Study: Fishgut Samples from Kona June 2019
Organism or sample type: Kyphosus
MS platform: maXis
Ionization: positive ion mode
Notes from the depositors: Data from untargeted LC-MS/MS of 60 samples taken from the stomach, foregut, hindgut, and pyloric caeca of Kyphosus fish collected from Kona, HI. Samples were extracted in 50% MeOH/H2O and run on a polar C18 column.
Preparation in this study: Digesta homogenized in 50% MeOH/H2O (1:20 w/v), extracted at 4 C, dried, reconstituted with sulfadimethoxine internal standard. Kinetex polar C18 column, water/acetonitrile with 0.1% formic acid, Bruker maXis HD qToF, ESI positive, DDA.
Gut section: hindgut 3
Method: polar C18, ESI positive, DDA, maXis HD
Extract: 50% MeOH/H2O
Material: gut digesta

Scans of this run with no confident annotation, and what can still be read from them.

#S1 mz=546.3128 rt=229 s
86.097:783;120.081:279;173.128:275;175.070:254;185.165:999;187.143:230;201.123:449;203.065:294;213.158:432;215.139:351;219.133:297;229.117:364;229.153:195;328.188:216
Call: By mass alone: 120.081 C8H10N+, 86.097 C5H12N+. Commonly read as 120.081 (phenylalanine immonium), 86.097 (leucine or isoleucine immonium), though other structures fit.

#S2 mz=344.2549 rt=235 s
86.097:999 [C5H12N+];110.071:94 [C5H8N3+];120.081:106 [C8H10N+];132.098:44;136.075:95 [C8H10NO+];183.149:55 [C10H19N2O+];185.164:342 [C10H21N2O+];186.168:97;199.182:150;215.141:40;227.174:46;229.153:163;231.171:65 [C11H23N2O3+];254.158:41
Call: Tentatively Leu-Val-Ile, CCC(C)C(NC(=O)C(NC(=O)C(N)CC(C)C)C(C)C)C(=O)O or a related isomer (C17H33N3O4, [M+H]+). (p = 0.51)

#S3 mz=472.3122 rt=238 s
86.096:999 [C5H12N+];110.071:239 [C5H8N3+];120.080:248 [C8H10N+];129.102:298 [C6H13N2O+];131.119:265;132.102:222 [C6H14NO2+];185.165:244 [C10H21N2O+];197.128:308 [C10H17N2O2+];214.156:214;215.139:416 [C10H19N2O3+];229.118:232 [C10H17N2O4+];229.155:417 [C11H21N2O3+];242.150:479 [C11H20N3O3+];243.134:439 [C11H19N2O4+]
Call: Ion C22H42N5O6+, likely [M+H]+ of C22H41N5O6; structure open. (p = 0.78)

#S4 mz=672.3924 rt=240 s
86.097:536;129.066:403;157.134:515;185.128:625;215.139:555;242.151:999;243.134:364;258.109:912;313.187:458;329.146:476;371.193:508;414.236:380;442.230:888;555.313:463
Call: By mass alone: 157.134 C8H17N2O+, 129.066 C5H9N2O2+, 86.097 C5H12N+. Commonly read as 86.097 (leucine or isoleucine immonium), though other structures fit.

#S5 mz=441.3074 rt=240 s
86.096:462 [C5H12N+];110.071:67 [C5H8N3+];120.081:342 [C8H10N+];129.102:81 [C6H13N2O+];169.133:126 [C9H17N2O+];173.128:147 [C8H17N2O2+];183.152:82;185.167:105;187.144:306 [C9H19N2O2+];199.180:100 [C11H23N2O+];215.139:999 [C10H19N2O3+];216.140:158;229.154:341 [C11H21N2O3+];324.141:86
Call: Ion C22H41N4O5+, likely [M+H]+ of C22H40N4O5; structure open. A better scan would help confirm this. (p = 0.92)

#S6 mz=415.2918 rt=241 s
86.096:989 [C5H12N+];87.100:106;110.070:133;120.082:200;129.101:130;143.118:404 [C7H15N2O+];157.134:999 [C8H17N2O+];158.136:124;159.093:124;171.114:281;185.129:280 [C9H17N2O2+];185.166:294;197.129:147;229.155:217 [C11H21N2O3+]
Call: Ion formula probably C20H39N4O5+. (p = 0.65)

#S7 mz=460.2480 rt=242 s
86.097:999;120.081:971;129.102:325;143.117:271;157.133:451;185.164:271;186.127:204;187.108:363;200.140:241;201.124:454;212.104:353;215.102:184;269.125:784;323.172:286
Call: By mass alone: 157.133 C8H17N2O+, 143.117 C7H15N2O+, 129.102 C6H13N2O+, 120.081 C8H10N+, 86.097 C5H12N+. Commonly read as 120.081 (phenylalanine immonium), 86.097 (leucine or isoleucine immonium), though other structures fit. Ranked ion formulas (unconfirmed): C21H38N3O6S+ (82% of fragment height).

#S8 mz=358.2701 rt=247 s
84.044:52 [C4H6NO+];86.096:999 [C5H12N+];132.102:117 [C6H14NO2+];143.092:47;150.061:48;199.180:422 [C11H23N2O+];200.185:74;209.135:56;212.120:50;227.177:115;245.191:172;246.190:49;248.113:49;299.141:47
Call: Tentatively Leu-Leu-Ile, CCC(C)C(NC(=O)C(CC(C)C)NC(=O)C(N)CC(C)C)C(=O)O or a related isomer (C18H35N3O4, [M+H]+). A better scan would help confirm this. (p = 0.50).
Candidates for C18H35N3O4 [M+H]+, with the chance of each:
- Leu-leu-leu, CC(C)CC(N)C(=O)NC(CC(C)C)C(=O)NC(CC(C)C)C(=O)O (0.12)
- Leu-Leu-Ile, CCC(C)C(NC(=O)C(CC(C)C)NC(=O)C(N)CC(C)C)C(=O)O (0.03)
- Ile-Ile-Ile, CCC(C)C(N)C(=O)NC(C(=O)NC(C(=O)O)C(C)CC)C(C)CC (0.03)
- something else (0.82)

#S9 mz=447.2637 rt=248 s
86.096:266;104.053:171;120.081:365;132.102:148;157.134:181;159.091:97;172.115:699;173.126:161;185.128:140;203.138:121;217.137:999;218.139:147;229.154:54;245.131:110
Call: By mass alone: 159.091 C10H11N2+, 132.102 C6H14NO2+, 120.081 C8H10N+, 86.096 C5H12N+. Commonly read as 120.081 (phenylalanine immonium), 86.096 (leucine or isoleucine immonium), though other structures fit. Ranked ion formulas (unconfirmed): C20H39N4O5S+ (73% of fragment height).

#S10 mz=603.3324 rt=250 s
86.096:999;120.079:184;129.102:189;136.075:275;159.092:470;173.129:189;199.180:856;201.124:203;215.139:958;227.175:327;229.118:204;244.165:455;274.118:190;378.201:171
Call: By mass alone: 159.092 C10H11N2+, 129.102 C6H13N2O+, 86.096 C5H12N+. Commonly read as 159.092 (tryptophan immonium), 86.096 (leucine or isoleucine immonium), though other structures fit.

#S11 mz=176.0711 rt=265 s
103.054:125 [C8H7+ loss of C2H3NO2];128.049:26;130.065:999 [C9H8N+ indolylmethyl (quinolinium)];131.069:103
Call: [M+H]+ of C10H9NO2, probably Indole-3-acetic acid, O=C(O)Cc1c[nH]c2ccccc12. Class: Indoles and derivatives. (p = 0.71).
Candidates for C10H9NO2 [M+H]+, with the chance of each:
- Indole-3-acetic acid, O=C(O)Cc1c[nH]c2ccccc12 (0.71)
- something else (0.29)

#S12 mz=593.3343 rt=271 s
343.166:495;344.174:999 [C19H24N2O4+•];345.177:219;346.180:28;468.250:188;469.256:163 [C26H35N3O5+•];470.260:46;593.334:336 [precursor]
Call: Ion C33H45N4O6+, likely [M+H]+ of C33H44N4O6; structure open. Class: Tetrapyrroles and derivatives. (p = 0.74).
Candidates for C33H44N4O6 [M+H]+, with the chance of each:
- CCC1=C(C)C(Cc2[nH]c(C=C3N=C(CC4NC(=O)C(C)C4CC)C(C)=C3CCC(=O)O)c(CCC(=O)O)c2C)NC1=O (in silico) (0.16)
- something else (0.84)

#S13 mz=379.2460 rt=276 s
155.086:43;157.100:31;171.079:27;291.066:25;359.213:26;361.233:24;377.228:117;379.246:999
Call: Ion formula probably C20H36NaO5+.

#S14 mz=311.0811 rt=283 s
92.049:151 [C6H6N+ from *c1ccc(N)cc1];108.044:384 [C6H6NO+];127.050:39;141.053:45;154.061:103 [C6H8N3O2+ from *Nc1cc(OC)nc(OC)n1];155.068:63;156.011:340 [C6H6NO2S+ from *S(=O)(=O)c1ccc(N)cc1];156.077:999 [C6H10N3O2+ from *Nc1cc(OC)nc(OC)n1];157.079:63;173.058:91;218.023:83 [C6H8N3O4S+ from *S(=O)(=O)Nc1cc(OC)nc(OC)n1];230.079:41;245.103:100 [C12H13N4O2+ loss of H2O2S];311.081:146 [precursor]
Call: [M+H]+ of C12H14N4O4S, probably Sulfadimethoxine, COc1cc(NS(=O)(=O)c2ccc(N)cc2)nc(OC)n1. Class: Benzene and substituted derivatives. (p = 0.79).
Candidates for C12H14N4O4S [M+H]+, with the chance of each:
- Sulfadimethoxine, COc1cc(NS(=O)(=O)c2ccc(N)cc2)nc(OC)n1 (0.79)
- sulphamoprine, COc1cc(OC)nc(NS(=O)(=O)c2ccc(N)cc2)n1 (0.09)
- Sulfadoxine, COc1ncnc(NS(=O)(=O)c2ccc(N)cc2)c1OC (0.05)
- something else (0.07)

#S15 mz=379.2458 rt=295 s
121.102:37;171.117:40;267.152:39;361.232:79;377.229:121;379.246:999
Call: Ion formula probably C20H36NaO5+.

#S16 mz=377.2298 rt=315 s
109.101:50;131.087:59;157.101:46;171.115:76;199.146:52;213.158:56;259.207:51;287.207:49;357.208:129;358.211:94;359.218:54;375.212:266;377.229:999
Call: Ion C20H34NaO5+, likely [M+Na]+ of C20H34O5; structure open.

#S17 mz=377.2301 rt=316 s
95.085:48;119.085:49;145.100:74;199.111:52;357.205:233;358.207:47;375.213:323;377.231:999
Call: Composition C20H34NaO5+; not identified further.

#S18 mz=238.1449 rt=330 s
109.066:56;119.086:72 [C9H11+];135.104:88;136.111:343 [C9H14N+];148.077:146;149.083:47;150.130:62;178.123:999 [C11H16NO+ loss of C2H4O2];179.124:159;238.143:96 [precursor]
Call: Ion C13H20NO3+, likely [M+H]+ of C13H19NO3; structure open. A better scan would help confirm this. (p = 0.81)

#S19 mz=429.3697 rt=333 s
84.081:73 [C5H10N+];95.084:52;112.074:71;116.070:573 [C5H10NO2+];117.072:64;133.101:39 [C10H13+];158.080:343 [C7H12NO3+];237.222:36;352.286:249;353.287:59;370.293:418;371.296:84;372.301:38;429.370:999 [precursor]
Call: Ion formula probably C24H49N2O4+. (p = 0.69)

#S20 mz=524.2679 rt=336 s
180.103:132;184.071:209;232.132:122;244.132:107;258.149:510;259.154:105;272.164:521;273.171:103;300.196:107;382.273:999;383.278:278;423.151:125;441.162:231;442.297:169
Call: No confident match or formula.

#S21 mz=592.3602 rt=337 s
104.107:285 [C5H14NO+];124.076:44 [C7H10NO+];180.102:914 [C10H14NO2+];181.105:107;184.073:999 [C5H15NO4P+];185.076:61;303.170:360;304.174:52;345.180:36;470.264:35;556.330:28;574.351:292 [C29H53NO8P+ loss of H2O];575.352:105;592.357:74 [precursor]
Call: Ion formula probably C29H55NO9P+.

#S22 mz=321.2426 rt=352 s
107.086:276 [C8H11+];109.101:260 [C8H13+];121.101:255 [C9H13+];133.101:319 [C10H13+];135.117:651 [C10H15+];137.095:162 [C9H13O+];145.102:165 [C11H13+];147.116:193 [C11H15+];149.096:160 [C10H13O+];151.112:438 [C10H15O+];163.111:434 [C11H15O+];275.237:859 [C19H31O+ loss of CH2O2];276.239:215;303.232:999 [C20H31O2+ loss of H2O]
Call: Tentatively 12,15-Epoxy-13,14-dimethyloctadeca-12,14,16-trienoic acid, CC=Cc1oc(CCCCCCCCCCC(=O)O)c(C)c1C or a related isomer (C20H32O3, [M+H]+). (p = 0.56).
Candidates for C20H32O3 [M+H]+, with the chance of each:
- 12,15-Epoxy-13,14-dimethyloctadeca-12,14,16-trienoic acid, CC=Cc1oc(CCCCCCCCCCC(=O)O)c(C)c1C (0.56)
- 6-Oxocativic acid, CC1=CC(=O)C2C(C)(C)CCCC2(C)C1CCC(C)CC(=O)O (0.06)
- something else (0.38)

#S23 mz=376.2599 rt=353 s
125.071:20 [C6H9N2O+];208.145:44 [C11H18N3O+];209.128:188 [C11H17N2O2+];210.127:25;218.129:70 [C12H16N3O+];219.115:27;275.175:104 [C16H23N2O2+ from *c1cc(NC(=O)C(C)(C)C)cc(NC(=O)C(C)(C)C)c1];292.202:264 [C16H26N3O2+ from *Nc1cc(NC(=O)C(C)(C)C)cc(NC(=O)C(C)(C)C)c1];293.187:151 [C16H25N2O3+ loss of C5H9N];294.191:21;302.186:295 [C17H24N3O2+ loss of C4H10O];303.191:56;358.251:33;376.260:999 [precursor]
Call: [M+H]+ of C21H33N3O3, probably CC(C)(C)C(=O)Nc1cc(NC(=O)C(C)(C)C)cc(NC(=O)C(C)(C)C)c1. Class: Benzene and substituted derivatives. (p = 0.71).
Candidates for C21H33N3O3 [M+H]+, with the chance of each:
- CC(C)(C)C(=O)Nc1cc(NC(=O)C(C)(C)C)cc(NC(=O)C(C)(C)C)c1 (0.71)
- something else (0.29)

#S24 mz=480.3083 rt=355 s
98.095:236 [C6H12N+];116.108:473;184.074:218 [C5H15NO4P+];196.073:999 [C6H15NO4P+];197.077:80;285.241:101;286.242:48;359.190:79;418.234:53 [C20H37NO6P+ loss of C3H10O];480.306:105 [precursor]
Call: Likely the lipid LPC 15:1 (C23H46NO7P, [M+H]+). (p = 0.85)

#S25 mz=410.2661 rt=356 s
119.086:48 [C9H11+];124.075:72 [C7H10NO+];155.010:71 [C3H8O5P+];176.107:113 [C11H14NO+];177.114:47;204.138:62 [C13H18NO+];217.145:48;238.253:999 [C16H32N+];239.255:151;256.264:235 [C16H34NO+];328.262:256;329.265:75;336.231:44;410.262:84 [precursor]
Call: A weak lead: LPE O-14:1, C19H40NO6P, [M+H]+. (p = 0.68)

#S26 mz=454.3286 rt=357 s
86.097:197 [C5H12N+];98.983:52 [H4O4P+];104.106:999 [C5H14NO+];112.078:67;116.070:506 [C5H10NO2+];124.999:326 [C2H6O4P+];158.081:277 [C7H12NO3+];184.073:922 [C5H15NO4P+];185.076:109;282.281:55;380.314:380;398.327:576;399.328:110;454.330:503 [precursor]
Call: Likely the lipid LPC O-14:0 (C22H48NO6P, [M+H]+). (p = 0.77)

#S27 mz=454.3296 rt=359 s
86.096:93 [C5H12N+];104.107:999 [C5H14NO+];105.110:56;116.070:108 [C5H10NO2+];125.000:240 [C2H6O4P+];158.081:100 [C7H12NO3+];166.063:49 [C5H13NO3P+];184.073:903 [C5H15NO4P+];185.075:33;311.257:68 [C19H35O3+];380.317:62;393.175:27;398.326:78;454.329:436 [precursor]
Call: Likely the lipid LPC O-14:0 (C22H48NO6P, [M+H]+). (p = 0.78)

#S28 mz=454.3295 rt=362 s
86.096:152 [C5H12N+];98.983:25;104.107:999 [C5H14NO+];105.111:75;116.071:57 [C5H10NO2+];124.999:315 [C2H6O4P+];158.080:21;166.063:56 [C5H13NO3P+];184.073:948 [C5H15NO4P+];185.076:54;311.257:24;380.315:28;398.326:48;454.328:448 [precursor]
Call: Likely the lipid LPC O-14:0 (C22H48NO6P, [M+H]+). (p = 0.79)

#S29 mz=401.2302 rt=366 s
105.069:16 [C8H9+];121.102:21 [C9H13+];163.116:24;213.054:25;258.148:17;339.190:16;341.209:334 [C20H30NaO3+ loss of C2H4O2];342.211:96;371.176:27;401.231:999 [precursor]
Call: Ion C22H34NaO5+, likely [M+Na]+ of C22H34O5; structure open. Class: Prenol lipids. (p = 0.86).
Candidates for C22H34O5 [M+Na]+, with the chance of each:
- vitexilactone, CC(=O)OC1CC(C)C(O)(CCC2=CC(=O)OC2)C2(C)CCCC(C)(C)C12 (0.43)
- CC(=O)OC1CC(C)C(O)(CCC2C=COC2=O)C2(C)CCCC(C)(C)C12 (0.08)
- CC(=O)OC1CC(C)C(O)(CCC2=COC(=O)C2)C2(C)CCCC(C)(C)C12 (0.08)
- CC(=O)OC1CC(C)C(O)(CCC2=CCOC2=O)C2(C)CCCC(C)(C)C12 (0.07)
- something else (0.34)
